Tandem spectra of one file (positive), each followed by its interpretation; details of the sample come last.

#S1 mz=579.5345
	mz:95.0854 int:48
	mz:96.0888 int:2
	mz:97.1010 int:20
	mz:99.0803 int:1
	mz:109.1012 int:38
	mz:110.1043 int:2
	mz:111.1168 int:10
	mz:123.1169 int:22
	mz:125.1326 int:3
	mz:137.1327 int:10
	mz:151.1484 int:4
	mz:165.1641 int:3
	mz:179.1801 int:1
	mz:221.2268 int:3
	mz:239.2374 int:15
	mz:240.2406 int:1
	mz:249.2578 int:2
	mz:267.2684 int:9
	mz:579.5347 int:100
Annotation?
Best ion formula, uncertain: C37H71O4+. tR 24.0 min.
Assigned peaks: 95.0854 C7H11+; 97.1010 C7H13+; 109.1012 C8H13+; 111.1168 C8H15+; 123.1169 C9H15+; 125.1326 C9H17+; 137.1327 C10H17+; 151.1484 C11H19+; 165.1641 C12H21+; 221.2268 C16H29+; 239.2374 C16H31O+; 249.2578 C18H33+; 267.2684 C18H35O+; 579.5347 precursor

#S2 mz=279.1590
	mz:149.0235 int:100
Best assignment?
C16H23O4+; most likely C16H22O4 as [M+H]+. No structure assigned. Class: Benzene and substituted derivatives. (p = 0.81). tR 23.6 min.
Assigned peaks: 149.0235 C8H5O3+
Chance of each structure for C16H22O4 [M+H]+: Dibutyl phthalate, CCCCOC(=O)c1ccccc1C(=O)OCCCC 27%; Diisobutyl phthalate, CC(C)COC(=O)c1ccccc1C(=O)OCC(C)C 6%; Octyl hydrogen phthalate, CCCCCCCCOC(=O)c1ccccc1C(=O)O 5%; none of these 62%

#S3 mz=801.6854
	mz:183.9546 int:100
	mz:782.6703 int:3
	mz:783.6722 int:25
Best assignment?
Best ion formula, uncertain: C46H94N2O6P+. tR 24.5 min.

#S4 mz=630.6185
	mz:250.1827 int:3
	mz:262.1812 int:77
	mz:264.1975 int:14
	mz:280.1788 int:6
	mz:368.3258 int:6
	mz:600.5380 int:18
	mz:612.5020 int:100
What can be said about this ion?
Composition C42H80NO2+; not identified further. A better scan would help confirm this. Some main peaks are unassigned, so the spectrum may be mixed. tR 24.5 min.

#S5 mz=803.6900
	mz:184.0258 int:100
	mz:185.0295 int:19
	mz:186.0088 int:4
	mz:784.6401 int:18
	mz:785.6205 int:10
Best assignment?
Best ion formula, uncertain: C46H94N2O6P+. What was isolated is the M+2 isotope of that ion. tR 23.9 min.

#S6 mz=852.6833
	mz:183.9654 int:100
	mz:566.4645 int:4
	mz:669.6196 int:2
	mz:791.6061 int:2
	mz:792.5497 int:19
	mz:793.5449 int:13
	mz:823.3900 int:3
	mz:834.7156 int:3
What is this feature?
Composition C50H95NO7P+; not identified further. A better scan would help confirm this. tR 24.2 min.

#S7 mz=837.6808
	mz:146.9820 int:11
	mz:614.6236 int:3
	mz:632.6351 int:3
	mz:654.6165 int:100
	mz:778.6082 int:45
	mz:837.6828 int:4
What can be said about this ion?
Likely the lipid SM 42:1;O2 (C47H95N2O6P, [M+Na]+). (p = 0.83). tR 24.6 min.
Assigned peaks: 146.9820 C2H5NaO4P+; 778.6082 C44H86NNaO6P+ loss of C3H9N; 837.6828 precursor

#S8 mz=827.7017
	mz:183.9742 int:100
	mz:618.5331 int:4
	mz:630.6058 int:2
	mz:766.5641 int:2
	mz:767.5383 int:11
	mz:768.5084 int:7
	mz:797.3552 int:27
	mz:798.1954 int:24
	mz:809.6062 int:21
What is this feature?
Best ion formula, uncertain: C48H96N2O6P+. A better scan would help confirm this. tR 23.8 min.

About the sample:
Instrument: LTQ Velos ETD
Study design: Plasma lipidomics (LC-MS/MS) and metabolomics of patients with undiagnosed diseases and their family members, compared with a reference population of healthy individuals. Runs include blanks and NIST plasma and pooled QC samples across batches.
Method: LC-MS/MS lipidomics, positive mode
Run type: pooled QC
Study: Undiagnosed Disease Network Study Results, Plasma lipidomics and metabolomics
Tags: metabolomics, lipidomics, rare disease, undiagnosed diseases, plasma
